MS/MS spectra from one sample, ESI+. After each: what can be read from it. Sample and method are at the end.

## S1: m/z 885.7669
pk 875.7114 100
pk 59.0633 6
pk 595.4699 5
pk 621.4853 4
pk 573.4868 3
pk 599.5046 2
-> Best ion formula, uncertain: C55H101N2O6+. This ion alone may not settle the call. Observed at 9.9 min.

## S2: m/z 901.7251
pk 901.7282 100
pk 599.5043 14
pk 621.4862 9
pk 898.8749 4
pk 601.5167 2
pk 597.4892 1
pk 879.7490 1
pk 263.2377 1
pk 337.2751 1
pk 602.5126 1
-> Best ion formula, uncertain: C57H98NaO6+. Observed at 10.0 min.
Assigned peaks: 263.2377 = C18H31O+; 337.2751 = C21H37O3+; 901.7282 = precursor

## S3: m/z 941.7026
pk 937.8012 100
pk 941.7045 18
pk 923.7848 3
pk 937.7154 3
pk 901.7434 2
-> The ion is C59H98KO6+. This ion alone may not settle the call. Much of the strong signal is not assigned to this ion. Observed at 10.0 min.

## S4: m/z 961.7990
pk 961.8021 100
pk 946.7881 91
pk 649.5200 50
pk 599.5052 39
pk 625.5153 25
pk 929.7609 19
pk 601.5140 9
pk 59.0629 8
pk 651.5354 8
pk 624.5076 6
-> The ion is C61H105N2O6+. This ion alone may not settle the call. Confidence 0.95. Observed at 10.0 min.
Assigned peaks: 599.5052 = C39H67O4+; 601.5140 = C34H69N2O6+; 625.5153 = C36H69N2O6+; 649.5200 = C43H69O4+; 651.5354 = C43H71O4+; 961.8021 = precursor

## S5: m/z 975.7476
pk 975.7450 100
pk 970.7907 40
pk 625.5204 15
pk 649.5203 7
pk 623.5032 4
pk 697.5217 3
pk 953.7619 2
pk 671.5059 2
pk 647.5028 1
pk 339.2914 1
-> Best ion formula, uncertain: C63H100NaO6+. Observed at 10.0 min.

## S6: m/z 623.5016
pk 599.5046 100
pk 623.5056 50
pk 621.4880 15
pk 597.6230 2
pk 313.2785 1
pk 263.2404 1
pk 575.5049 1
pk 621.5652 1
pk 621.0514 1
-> Likely inorganic or metal-containing ion. Confidence 0.80. Observed at 10.0 min.

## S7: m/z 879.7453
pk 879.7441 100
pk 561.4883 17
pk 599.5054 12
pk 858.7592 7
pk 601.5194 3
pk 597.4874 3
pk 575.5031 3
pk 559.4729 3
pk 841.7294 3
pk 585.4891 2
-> Best ion formula, uncertain: C57H99O6+. Observed at 10.1 min.
Assigned peaks: 559.4729 = C36H63O4+; 561.4883 = C36H65O4+; 575.5031 = C37H67O4+; 585.4891 = C38H65O4+; 597.4874 = C39H65O4+; 599.5054 = C39H67O4+; 601.5194 = C39H69O4+; 841.7294 = C54H97O6+ loss of C3H2; 879.7441 = precursor

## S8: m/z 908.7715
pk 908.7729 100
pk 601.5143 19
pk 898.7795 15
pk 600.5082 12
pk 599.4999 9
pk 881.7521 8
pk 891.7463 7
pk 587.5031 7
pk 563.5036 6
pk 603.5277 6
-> Best ion formula, uncertain: C58H102NO6+. Observed at 10.1 min.

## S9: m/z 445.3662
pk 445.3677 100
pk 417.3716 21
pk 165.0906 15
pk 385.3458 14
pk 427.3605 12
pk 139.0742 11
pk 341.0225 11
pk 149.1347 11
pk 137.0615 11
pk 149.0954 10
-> Losses from the precursor: CO to 417.3716, C2H4O2 to 385.3458. Tentative formulas, best first: C29H49O3+ (score 0.16, explains 38%). Observed at 10.1 min.

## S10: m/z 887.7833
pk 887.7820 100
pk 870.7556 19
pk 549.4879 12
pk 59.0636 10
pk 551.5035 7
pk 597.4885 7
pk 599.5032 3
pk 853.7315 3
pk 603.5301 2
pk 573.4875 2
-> Best ion formula, uncertain: C55H103N2O6+. Confidence 0.67. Observed at 10.1 min.
Assigned peaks: 549.4879 = C35H65O4+; 551.5035 = C35H67O4+; 603.5301 = C34H71N2O6+; 870.7556 = C55H100NO6+ loss of NH3; 887.7820 = precursor

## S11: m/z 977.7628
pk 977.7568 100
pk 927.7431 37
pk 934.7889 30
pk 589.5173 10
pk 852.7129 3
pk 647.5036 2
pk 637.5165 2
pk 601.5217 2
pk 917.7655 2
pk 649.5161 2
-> Best ion formula, uncertain: C63H102NaO6+. Observed at 10.1 min.
Assigned peaks: 601.5217 = C39H69O4+; 649.5161 = C41H70NaO4+; 917.7655 = C60H101O6+ loss of C3HNa; 977.7568 = precursor

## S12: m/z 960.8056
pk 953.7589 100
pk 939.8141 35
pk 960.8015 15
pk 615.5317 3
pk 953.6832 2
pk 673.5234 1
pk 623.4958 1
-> Best ion formula, uncertain: C62H106NO6+. Much of the strong signal is not assigned to this ion. Observed at 10.2 min.

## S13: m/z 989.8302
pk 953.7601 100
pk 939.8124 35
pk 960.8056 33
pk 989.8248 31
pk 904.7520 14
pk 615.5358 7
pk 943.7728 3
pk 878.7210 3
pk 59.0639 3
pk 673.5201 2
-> Best ion formula, uncertain: C63H109N2O6+. This ion alone may not settle the call. Observed at 10.2 min.

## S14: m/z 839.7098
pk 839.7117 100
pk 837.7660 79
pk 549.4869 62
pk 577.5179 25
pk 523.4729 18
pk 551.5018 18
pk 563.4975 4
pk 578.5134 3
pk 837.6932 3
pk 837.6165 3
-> The ion is C52H96NaO6+. Class: Glycerolipids. This ion alone may not settle the call. Confidence 0.98. Observed at 10.3 min.

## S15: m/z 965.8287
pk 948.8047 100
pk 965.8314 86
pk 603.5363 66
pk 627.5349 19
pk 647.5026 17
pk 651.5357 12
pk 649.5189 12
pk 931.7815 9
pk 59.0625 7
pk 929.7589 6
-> Best ion formula, uncertain: C61H109N2O6+. Confidence 0.56. Observed at 10.3 min.
Assigned peaks: 603.5363 = C39H71O4+; 647.5026 = C38H67N2O6+; 651.5357 = C43H71O4+; 948.8047 = C61H106NO6+ loss of NH3; 965.8314 = precursor

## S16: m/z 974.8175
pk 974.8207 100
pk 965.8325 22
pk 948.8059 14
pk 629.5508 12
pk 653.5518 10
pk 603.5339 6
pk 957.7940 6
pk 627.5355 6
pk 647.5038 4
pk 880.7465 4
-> The ion is C63H108NO6+. Confidence 0.94. Observed at 10.3 min.
Assigned peaks: 603.5339 = C39H71O4+; 627.5355 = C41H71O4+; 629.5508 = C41H73O4+; 647.5038 = C43H67O4+; 653.5518 = C43H73O4+; 948.8059 = C61H106NO6+ loss of C2H2; 957.7940 = C63H105O6+ loss of NH3; 974.8207 = precursor

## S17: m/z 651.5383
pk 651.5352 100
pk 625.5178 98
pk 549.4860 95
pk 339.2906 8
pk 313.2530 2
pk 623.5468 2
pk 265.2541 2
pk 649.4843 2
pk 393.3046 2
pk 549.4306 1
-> Tentative formulas, best first: C43H71O4+ (score 0.21, explains 84%). Observed at 10.3 min.

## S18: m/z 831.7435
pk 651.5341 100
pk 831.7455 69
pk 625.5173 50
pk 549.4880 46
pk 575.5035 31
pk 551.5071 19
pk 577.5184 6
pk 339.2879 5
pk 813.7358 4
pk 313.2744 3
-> Best ion formula, uncertain: C53H99O6+. Observed at 10.3 min.

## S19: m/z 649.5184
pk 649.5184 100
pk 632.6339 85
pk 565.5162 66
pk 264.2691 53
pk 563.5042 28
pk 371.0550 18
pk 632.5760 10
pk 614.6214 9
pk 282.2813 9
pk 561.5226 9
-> Best ion formula, uncertain: C41H70NaO4+. This ion alone may not settle the call. Observed at 10.5 min.

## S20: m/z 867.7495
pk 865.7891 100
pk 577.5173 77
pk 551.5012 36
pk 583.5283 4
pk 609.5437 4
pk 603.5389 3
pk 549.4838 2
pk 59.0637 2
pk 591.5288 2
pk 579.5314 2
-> Best ion formula, uncertain: C56H99O6+. Confidence 0.73. Observed at 10.5 min.
Assigned peaks: 551.5012 = C35H67O4+; 577.5173 = C37H69O4+; 583.5283 = C36H71O5+

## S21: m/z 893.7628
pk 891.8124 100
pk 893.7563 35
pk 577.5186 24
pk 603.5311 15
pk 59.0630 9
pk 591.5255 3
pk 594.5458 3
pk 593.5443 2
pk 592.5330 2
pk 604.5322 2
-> Best ion formula, uncertain: C56H102NaO6+. This ion alone may not settle the call. Observed at 10.5 min.

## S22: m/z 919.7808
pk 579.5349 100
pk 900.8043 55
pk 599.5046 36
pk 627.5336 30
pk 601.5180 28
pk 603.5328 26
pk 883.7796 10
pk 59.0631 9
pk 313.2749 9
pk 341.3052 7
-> Best ion formula, uncertain: C60H103O6+. Observed at 10.5 min.
Assigned peaks: 313.2749 = C19H37O3+; 341.3052 = C21H41O3+; 579.5349 = C37H71O4+; 599.5046 = C39H67O4+; 601.5180 = C39H69O4+; 603.5328 = C39H71O4+; 627.5336 = C41H71O4+

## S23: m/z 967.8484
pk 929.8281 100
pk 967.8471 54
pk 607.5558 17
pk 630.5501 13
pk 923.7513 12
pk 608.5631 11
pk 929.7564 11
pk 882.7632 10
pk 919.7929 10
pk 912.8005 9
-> Best ion formula, uncertain: C61H111N2O6+. This ion alone may not settle the call. Confidence 0.60. Observed at 10.5 min.
Assigned peaks: 607.5558 = C41H71N2O+; 608.5631 = C38H74NO4+; 912.8005 = C58H106NO6+ loss of C3H5N; 929.8281 = C58H109N2O6+ loss of C3H2; 967.8471 = precursor

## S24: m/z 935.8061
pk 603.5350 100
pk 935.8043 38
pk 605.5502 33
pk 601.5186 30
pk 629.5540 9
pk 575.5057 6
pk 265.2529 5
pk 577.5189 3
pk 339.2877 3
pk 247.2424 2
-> Best ion formula, uncertain: C61H107O6+. Observed at 10.6 min.
Assigned peaks: 265.2529 = C18H33O+; 575.5057 = C37H67O4+; 601.5186 = C39H69O4+; 603.5350 = C39H71O4+; 605.5502 = C39H73O4+; 629.5540 = C41H73O4+; 935.8043 = precursor

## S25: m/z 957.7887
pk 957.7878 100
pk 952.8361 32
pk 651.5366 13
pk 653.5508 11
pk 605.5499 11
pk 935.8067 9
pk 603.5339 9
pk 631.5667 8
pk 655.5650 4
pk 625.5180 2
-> The ion is C61H106NaO6+. This ion alone may not settle the call. Confidence 0.98. Observed at 10.6 min.

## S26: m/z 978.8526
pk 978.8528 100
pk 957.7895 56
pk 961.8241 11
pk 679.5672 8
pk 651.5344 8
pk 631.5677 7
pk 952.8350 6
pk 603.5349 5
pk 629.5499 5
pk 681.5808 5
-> Best ion formula, uncertain: C63H112NO6+. Observed at 10.6 min.

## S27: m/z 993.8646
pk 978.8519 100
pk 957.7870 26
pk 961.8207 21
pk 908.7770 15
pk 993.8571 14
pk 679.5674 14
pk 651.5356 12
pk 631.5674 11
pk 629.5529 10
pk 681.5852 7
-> Best ion formula, uncertain: C63H113N2O6+. This ion alone may not settle the call. Observed at 10.6 min.

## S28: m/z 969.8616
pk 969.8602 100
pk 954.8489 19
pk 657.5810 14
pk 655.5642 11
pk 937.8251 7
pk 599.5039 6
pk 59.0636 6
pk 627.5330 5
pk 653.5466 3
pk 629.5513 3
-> The ion is C61H113N2O6+. This ion alone may not settle the call. Confidence 0.94. Observed at 10.7 min.
Assigned peaks: 599.5039 = C39H67O4+; 629.5513 = C41H73O4+; 653.5466 = C38H73N2O6+; 969.8602 = precursor

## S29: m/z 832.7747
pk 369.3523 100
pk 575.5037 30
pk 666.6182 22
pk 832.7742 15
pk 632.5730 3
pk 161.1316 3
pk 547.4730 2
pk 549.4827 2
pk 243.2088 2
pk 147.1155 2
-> Best ion formula, uncertain: C53H102NO5+. Observed at 10.7 min.
Assigned peaks: 369.3523 = C27H45+; 575.5037 = C37H67O4+; 832.7742 = precursor

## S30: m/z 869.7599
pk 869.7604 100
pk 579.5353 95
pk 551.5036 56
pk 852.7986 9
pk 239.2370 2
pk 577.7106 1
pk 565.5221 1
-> Best ion formula, uncertain: C54H102NaO6+. Observed at 10.7 min.

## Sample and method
Source: Rattus norvegicus
Preparation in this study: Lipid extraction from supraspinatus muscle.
Material: supraspinatus muscle
Setting: left shoulder
Time: 30 days after surgery
Health: rotator cuff tear
Title: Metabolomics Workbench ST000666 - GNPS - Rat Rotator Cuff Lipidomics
